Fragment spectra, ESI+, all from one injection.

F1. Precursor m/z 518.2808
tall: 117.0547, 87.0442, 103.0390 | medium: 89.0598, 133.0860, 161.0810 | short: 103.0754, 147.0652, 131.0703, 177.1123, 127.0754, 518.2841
Fragment formulas: 161.0810 C7H13O4+, 133.0860 C6H13O3+, 117.0547 C5H9O3+, 103.0390 C4H7O3+, 89.0598 C4H9O2+, 87.0442 C4H7O2+. Tentatively COC(=O)COCCOCCOCCOCCOCCOCCOCCOCCOCC(=O)O (C21H40O13, [M+NH4]+). Likely class: Carboxylic acids and derivatives. Eluted at 300 s.
Candidates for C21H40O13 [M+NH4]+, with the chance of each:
  COC(=O)COCCOCCOCCOCCOCCOCCOCCOCCOCC(=O)O: 66%
  not listed: 34%

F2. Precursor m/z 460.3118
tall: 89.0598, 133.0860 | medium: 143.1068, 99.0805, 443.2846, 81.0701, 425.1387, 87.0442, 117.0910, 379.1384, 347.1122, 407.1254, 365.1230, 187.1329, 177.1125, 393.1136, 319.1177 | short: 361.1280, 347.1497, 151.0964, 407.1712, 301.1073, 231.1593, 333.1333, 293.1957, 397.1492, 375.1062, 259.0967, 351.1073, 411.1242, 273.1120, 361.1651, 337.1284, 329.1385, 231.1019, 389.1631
Losses from the precursor: NH3 to 443.2846. Fragment formulas: 133.0860 C6H13O3+, 89.0598 C4H9O2+. Best ion formula, uncertain: C20H46NO10+. Eluted at 302 s.
Candidates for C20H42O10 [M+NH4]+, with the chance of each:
  PEG-10EO, CCOCCOCCOCCOCCOCCOCCOCCOCCOCCO: 15%
  not listed: 85%

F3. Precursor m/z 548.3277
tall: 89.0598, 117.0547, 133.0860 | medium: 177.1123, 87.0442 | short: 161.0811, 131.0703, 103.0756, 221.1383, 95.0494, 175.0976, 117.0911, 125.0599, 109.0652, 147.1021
Main product ions: 133.0860 C6H13O3+, 117.0547 C5H9O3+, 89.0598 C4H9O2+. [M+NH4]+ of C23H46O13, probably COC(=O)COCCOCCOCCOCCOCCOCCOCCOCCOCCOCCO. Likely class: Carboxylic acids and derivatives. Eluted at 303 s.
Candidates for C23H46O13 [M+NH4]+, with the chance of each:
  COC(=O)COCCOCCOCCOCCOCCOCCOCCOCCOCCOCCO: 72%
  O=C(O)CCOCCOCCOCCOCCOCCOCCOCCOCCOCCOCCO: 4%
  not listed: 24%

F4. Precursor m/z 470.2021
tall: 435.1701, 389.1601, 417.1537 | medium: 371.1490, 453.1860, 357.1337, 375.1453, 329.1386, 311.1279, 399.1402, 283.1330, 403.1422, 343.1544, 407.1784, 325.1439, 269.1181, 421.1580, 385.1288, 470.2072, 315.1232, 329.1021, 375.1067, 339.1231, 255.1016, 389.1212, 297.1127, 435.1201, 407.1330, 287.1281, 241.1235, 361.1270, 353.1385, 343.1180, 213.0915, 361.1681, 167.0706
Fragments: 417.1537 C22H25O8+, 389.1601 C21H25O7+. Ion formula C22H32NO10+; adduct and structure open. Eluted at 304 s.

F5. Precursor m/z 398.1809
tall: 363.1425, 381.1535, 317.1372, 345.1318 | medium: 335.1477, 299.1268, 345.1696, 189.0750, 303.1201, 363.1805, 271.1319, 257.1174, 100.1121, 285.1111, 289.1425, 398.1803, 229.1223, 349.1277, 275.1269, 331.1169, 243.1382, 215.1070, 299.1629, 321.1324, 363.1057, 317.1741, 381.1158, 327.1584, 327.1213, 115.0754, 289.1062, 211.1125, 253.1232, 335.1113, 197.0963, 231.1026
Losses from the precursor: NH3 to 381.1535. Peaks explained: 381.1535 C19H25O8+, 349.1277 C18H21O7+, 275.1269 C16H19O4+, 257.1174 C16H17O3+, 229.1223 C15H17O2+, 189.0750 C8H13O5+. Ion formula C19H28NO8+; adduct and structure open. Eluted at 311 s.

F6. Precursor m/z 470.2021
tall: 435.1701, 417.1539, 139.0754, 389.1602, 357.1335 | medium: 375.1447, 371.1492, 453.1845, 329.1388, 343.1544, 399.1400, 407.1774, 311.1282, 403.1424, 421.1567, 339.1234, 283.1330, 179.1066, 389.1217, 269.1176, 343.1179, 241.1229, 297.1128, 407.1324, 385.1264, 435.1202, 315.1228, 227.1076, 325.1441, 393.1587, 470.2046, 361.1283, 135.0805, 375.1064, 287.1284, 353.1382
Main product ions: 417.1539 C22H25O8+, 139.0754 C8H11O2+. Ion formula C22H32NO10+; adduct and structure open. Eluted at 311 s.

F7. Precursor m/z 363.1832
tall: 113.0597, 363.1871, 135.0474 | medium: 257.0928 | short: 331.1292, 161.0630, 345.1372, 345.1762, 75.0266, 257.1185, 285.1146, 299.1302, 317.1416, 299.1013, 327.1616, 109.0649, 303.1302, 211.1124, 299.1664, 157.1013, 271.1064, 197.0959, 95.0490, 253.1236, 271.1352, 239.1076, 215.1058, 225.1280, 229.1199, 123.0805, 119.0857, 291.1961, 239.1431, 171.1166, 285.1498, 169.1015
Fragments with one fitting formula: 113.0597 C6H9O2+. Formula candidates: C17H31O6S+ (score 0.14, explains 56%). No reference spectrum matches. Eluted at 314 s.

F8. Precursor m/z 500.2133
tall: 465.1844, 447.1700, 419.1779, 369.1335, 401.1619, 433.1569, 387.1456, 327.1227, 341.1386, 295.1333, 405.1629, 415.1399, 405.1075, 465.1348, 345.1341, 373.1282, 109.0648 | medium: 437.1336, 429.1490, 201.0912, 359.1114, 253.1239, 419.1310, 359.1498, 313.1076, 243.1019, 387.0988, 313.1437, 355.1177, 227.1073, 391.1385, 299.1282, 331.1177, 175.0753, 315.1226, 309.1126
Peaks explained: 415.1399 C22H23O8+, 387.1456 C21H23O7+, 369.1335 C21H21O6+, 341.1386 C20H21O5+. Best ion formula, uncertain: C23H34NO11+. Eluted at 314 s.

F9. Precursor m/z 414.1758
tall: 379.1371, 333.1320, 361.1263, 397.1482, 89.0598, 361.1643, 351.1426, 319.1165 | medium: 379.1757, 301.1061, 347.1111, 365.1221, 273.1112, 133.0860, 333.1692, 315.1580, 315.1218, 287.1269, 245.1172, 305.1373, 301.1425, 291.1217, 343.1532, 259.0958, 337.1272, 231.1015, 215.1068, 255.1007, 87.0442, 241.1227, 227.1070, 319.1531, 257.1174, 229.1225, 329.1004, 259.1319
Fragment formulas: 397.1482 C19H25O9+, 89.0598 C4H9O2+. C19H28NO9+; most likely C19H24O9 as [M+NH4]+. No structure assigned. Eluted at 318 s.

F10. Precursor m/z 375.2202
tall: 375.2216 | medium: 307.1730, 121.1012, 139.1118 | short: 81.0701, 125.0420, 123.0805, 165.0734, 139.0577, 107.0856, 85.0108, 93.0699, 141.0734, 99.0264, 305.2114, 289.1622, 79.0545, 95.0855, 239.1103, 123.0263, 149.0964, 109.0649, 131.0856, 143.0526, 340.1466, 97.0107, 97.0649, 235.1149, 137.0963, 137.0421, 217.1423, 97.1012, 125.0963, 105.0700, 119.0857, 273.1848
Formula candidates: C19H35O5S+ (score 0.67, explains 96%). If right, neutral C19H34O5S, [M+H]+. Under C19H35O5S+: fragments: 307.1730 C18H27O2S+, 139.1118 C9H15O+, 121.1012 C9H13+, 81.0701 C6H9+. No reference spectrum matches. Eluted at 332 s.

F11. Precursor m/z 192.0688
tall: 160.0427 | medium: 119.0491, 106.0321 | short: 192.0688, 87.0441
Losses from the precursor: CH4O to 160.0427. C7H14NO3S+; most likely C7H13NO3S as [M+H]+. No structure assigned. Eluted at 334 s.

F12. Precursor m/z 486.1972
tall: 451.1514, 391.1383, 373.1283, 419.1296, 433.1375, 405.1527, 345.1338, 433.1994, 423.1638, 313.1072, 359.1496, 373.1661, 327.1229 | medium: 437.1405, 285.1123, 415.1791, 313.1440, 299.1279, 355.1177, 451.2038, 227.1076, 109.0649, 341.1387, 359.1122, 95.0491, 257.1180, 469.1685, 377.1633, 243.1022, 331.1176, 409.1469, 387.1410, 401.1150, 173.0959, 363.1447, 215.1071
Main product ions: 391.1383 C20H23O8+, 373.1283 C20H21O7+, 345.1338 C19H21O6+. Ion formula C22H32NO11+; adduct and structure open. Eluted at 342 s.

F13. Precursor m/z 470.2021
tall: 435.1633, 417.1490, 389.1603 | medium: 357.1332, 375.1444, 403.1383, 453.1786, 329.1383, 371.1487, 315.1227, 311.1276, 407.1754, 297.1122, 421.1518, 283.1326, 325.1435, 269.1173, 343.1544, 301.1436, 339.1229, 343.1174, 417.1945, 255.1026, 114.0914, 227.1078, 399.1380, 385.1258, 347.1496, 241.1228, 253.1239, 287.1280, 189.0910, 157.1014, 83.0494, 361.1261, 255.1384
Fragments: 403.1383 C21H23O8+, 389.1603 C21H25O7+, 375.1444 C20H23O7+, 371.1487 C21H23O6+, 357.1332 C20H21O6+, 329.1383 C19H21O5+. Ion formula C22H32NO10+; adduct and structure open. Eluted at 342 s.

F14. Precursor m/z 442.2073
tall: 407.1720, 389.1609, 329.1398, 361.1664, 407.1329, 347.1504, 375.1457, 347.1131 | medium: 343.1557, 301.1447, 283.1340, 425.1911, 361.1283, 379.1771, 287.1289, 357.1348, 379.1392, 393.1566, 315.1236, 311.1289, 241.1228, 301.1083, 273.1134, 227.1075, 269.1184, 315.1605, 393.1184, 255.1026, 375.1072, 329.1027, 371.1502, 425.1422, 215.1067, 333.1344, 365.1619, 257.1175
Peaks explained: 389.1609 C21H25O7+, 329.1398 C19H21O5+. C21H32NO9+; most likely C21H28O9 as [M+NH4]+. No structure assigned. Eluted at 344 s.

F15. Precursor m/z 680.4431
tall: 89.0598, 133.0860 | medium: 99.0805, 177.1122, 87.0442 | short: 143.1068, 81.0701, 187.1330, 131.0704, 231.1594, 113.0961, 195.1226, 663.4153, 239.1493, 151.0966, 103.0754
Fragment formulas: 177.1122 C8H17O4+, 143.1068 C8H15O2+, 133.0860 C6H13O3+, 99.0805 C6H11O+, 89.0598 C4H9O2+, 87.0442 C4H7O2+. [M+NH4]+ of C30H62O15; a weak lead is OCCOCCOCCOCCOCCOCCOCCCCOCCOCCOCCOCCOCCOCCOCCO or something close to it. Likely class: Organooxygen compounds. Eluted at 345 s.
Candidates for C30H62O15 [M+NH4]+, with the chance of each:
  CCOCCOCCOCCOCCOCCOCCOCCOCCOCCOCCOCCOCCOCCOCCO: 30%
  OCCOCCOCCOCCOCCOCCOCCCCOCCOCCOCCOCCOCCOCCOCCO: 17%
  not listed: 53%

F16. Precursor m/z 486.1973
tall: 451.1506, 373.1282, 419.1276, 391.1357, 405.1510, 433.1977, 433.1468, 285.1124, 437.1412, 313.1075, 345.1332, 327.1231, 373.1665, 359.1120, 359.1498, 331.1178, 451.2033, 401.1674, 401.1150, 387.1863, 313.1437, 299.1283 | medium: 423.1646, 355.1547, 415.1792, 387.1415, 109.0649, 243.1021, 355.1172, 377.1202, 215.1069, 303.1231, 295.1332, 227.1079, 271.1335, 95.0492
Fragment formulas: 373.1282 C20H21O7+, 345.1332 C19H21O6+, 327.1231 C19H19O5+. Ion formula C22H32NO11+; adduct and structure open. Eluted at 348 s.

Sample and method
Source given for the study: environmental samples
Instrument: Q Exactive
Study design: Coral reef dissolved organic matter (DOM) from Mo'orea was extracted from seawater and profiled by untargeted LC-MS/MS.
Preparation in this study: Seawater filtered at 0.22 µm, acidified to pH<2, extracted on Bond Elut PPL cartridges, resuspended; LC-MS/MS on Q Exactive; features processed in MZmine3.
Material: seawater DOM (PPL extract)
Method: Q Exactive LC-MS/MS, PPL extract
Setting: coral reef, Mo'orea
Dataset: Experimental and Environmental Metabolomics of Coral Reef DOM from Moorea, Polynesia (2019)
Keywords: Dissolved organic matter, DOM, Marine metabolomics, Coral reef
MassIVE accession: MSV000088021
